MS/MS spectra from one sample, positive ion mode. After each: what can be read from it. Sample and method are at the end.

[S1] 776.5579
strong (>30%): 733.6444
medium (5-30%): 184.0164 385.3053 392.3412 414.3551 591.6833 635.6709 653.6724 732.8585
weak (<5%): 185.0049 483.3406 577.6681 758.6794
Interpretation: Tentative composition C45H79NO7P+. A better scan would help confirm this. Much of the strong signal is not assigned to this ion. Retention time: 59.4 min.

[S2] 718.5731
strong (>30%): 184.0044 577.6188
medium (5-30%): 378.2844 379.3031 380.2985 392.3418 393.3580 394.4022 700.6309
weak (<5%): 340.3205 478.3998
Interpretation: Ion formula C40H81NO7P+; adduct and structure open. A better scan would help confirm this. Retention time: 59.6 min.

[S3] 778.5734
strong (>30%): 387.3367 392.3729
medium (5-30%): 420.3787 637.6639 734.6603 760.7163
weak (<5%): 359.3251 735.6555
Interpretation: Tentative composition C45H81NO7P+. Much of the strong signal is not assigned to this ion. Retention time: 59.7 min.

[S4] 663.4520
strong (>30%): 495.2658 [C30H40O4P+] 551.3289 [C34H48O4P+]
medium (5-30%): 439.2034 [C26H32O4P+] 607.3915 [C38H56O4P+]
Interpretation: [M+H]+ of C42H63O4P; probably Tris(2,4-di-tert-butylphenyl)phosphate, CC(C)(C)c1ccc(OP(=O)(Oc2ccc(C(C)(C)C)cc2C(C)(C)C)Oc2ccc(C(C)(C)C)cc2C(C)(C)C)c(C(C)(C)C)c1 or a near isomer. Class: Organic phosphoric acids and derivatives. Retention time: 59.7 min.
Candidates for C42H63O4P [M+H]+, with the chance of each: Tris(2,4-di-tert-butylphenyl)phosphate, CC(C)(C)c1ccc(OP(=O)(Oc2ccc(C(C)(C)C)cc2C(C)(C)C)Oc2ccc(C(C)(C)C)cc2C(C)(C)C)c(C(C)(C)C)c1, p=40%; tris(3,5-ditert-butylphenyl) phosphate, CC(C)(C)c1cc(OP(=O)(Oc2cc(C(C)(C)C)cc(C(C)(C)C)c2)Oc2cc(C(C)(C)C)cc(C(C)(C)C)c2)cc(C(C)(C)C)c1, p=4%; something else, p=56%

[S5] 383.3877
strong (>30%): 327.0779
medium (5-30%): 93.0696 [C7H9+] 95.0852 [C7H11+] 97.0646 [C6H9O+] 97.1009 [C7H13+] 101.0593 [C5H9O2+] 103.0752 [C5H11O2+] 107.0853 [C8H11+] 109.1010 [C8H13+] 111.0801 [C7H11O+] 111.1167 [C8H15+] 117.0909 [C6H13O2+] 121.1011 [C9H13+] 123.1167 [C9H15+] 125.0962 [C8H13O+] 131.1066 [C7H15O2+] 135.1168 [C10H15+] 139.1118 [C9H15O+] 149.1326 [C11H17+] 153.1275 [C10H17O+] 163.1481 [C12H19+]
weak (<5%): 159.1382 [C9H19O2+] 167.1432 173.1535 177.1631 201.1848 215.2004 229.2166
Interpretation: Ion C25H51O2+, likely [M+H]+ of C25H50O2; structure open. Class: Fatty Acyls. Retention time: 59.7 min.
Candidates for C25H50O2 [M+H]+, with the chance of each: Methyl tetracosanoate, CCCCCCCCCCCCCCCCCCCCCCCC(=O)OC, p=38%; something else, p=62%

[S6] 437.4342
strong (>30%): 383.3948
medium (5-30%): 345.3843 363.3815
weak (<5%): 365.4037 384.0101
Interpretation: Tentative composition C29H57O2+. This ion alone may not settle the call. Much of the strong signal is not assigned to this ion. Retention time: 59.7 min.

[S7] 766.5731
strong (>30%): 406.3360
medium (5-30%): 361.2623 [C22H35NO3+•] 707.5259 [C41H74NO6P+•] 748.6258
weak (<5%): 625.6782
Interpretation: Ion formula C44H81NO7P+; adduct and structure open. Class: Glycerophospholipids. A better scan would help confirm this. Retention time: 59.8 min.

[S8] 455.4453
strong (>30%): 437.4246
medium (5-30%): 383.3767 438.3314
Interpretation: Tentative composition C29H59O3+. A better scan would help confirm this. Much of the strong signal is not assigned to this ion. Retention time: 59.8 min.

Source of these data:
Organism: Homo sapiens
Acquired on: LTQ Orbitrap Velos
Study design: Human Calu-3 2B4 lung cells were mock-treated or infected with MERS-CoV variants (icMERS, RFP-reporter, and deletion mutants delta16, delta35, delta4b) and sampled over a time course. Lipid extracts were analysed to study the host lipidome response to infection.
Material: Calu-3 2B4 cells
Treatment: MERS-CoV expressing RFP infection
Time: 3 hours
Method: lipidomics, positive mode
Project: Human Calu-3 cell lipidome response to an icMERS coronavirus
